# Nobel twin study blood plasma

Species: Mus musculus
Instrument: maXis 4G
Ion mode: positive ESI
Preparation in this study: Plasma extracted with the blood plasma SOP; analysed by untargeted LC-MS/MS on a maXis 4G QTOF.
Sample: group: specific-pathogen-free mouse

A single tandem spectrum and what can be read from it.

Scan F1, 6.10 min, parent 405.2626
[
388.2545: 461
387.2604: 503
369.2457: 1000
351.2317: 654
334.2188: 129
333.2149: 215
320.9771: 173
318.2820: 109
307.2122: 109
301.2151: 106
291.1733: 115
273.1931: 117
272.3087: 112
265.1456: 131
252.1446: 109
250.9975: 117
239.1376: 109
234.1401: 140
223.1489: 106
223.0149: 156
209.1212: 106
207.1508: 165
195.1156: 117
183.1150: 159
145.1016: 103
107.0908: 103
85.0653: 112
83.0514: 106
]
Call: C24H37O5+; most likely C24H36O5 as [M+H]+. No structure assigned. Some main peaks are unassigned, so the spectrum may be mixed.
